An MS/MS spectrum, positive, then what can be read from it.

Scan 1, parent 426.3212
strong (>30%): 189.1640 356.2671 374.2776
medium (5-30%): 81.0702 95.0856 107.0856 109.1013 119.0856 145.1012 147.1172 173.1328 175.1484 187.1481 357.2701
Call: Likely formula C24H40O5 ([M+NH4]+, ion C24H44NO5+). Confidence 0.94. RT = 4.3 min.
Structure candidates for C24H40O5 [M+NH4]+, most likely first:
- CC(CCC(=O)O)C1CCC2(O)C1(C)CCC1C3(C)CC(O)CCC3CCC12O (0.06)
- beta-Phocaecholate, CC(CC(O)C(=O)O)C1CCC2C3C(O)CC4CC(O)CCC4(C)C3CCC12C (0.03)
- cholic acid, CC(CCC(=O)O)C1CCC2C3C(O)CC4CC(O)CCC4(C)C3CC(O)C12C (0.03)
- CC(CCC(=O)O)C1(O)CCC2C3C(O)CC4CC(O)CCC4(C)C3CCC21C (0.03)
- none of these (0.85)
Fragment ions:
- 81.0702 = C6H9+
- 95.0856 = C7H11+
- 107.0856 = C8H11+
- 109.1013 = C8H13+
- 119.0856 = C9H11+
- 145.1012 = C11H13+
- 147.1172 = C11H15+
- 173.1328 = C13H17+
- 175.1484 = C13H19+
- 187.1481 = C14H19+
- 189.1640 = C14H21+

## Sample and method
Organism: Mus musculus
Instrument: Q Exactive
Preparation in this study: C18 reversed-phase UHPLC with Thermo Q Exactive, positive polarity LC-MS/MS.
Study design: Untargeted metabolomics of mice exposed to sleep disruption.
Strain: C57BL/6N
Method: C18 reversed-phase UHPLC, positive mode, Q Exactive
Treatment: sleep disruption (group not specified)
Project: ONR MouseStudy
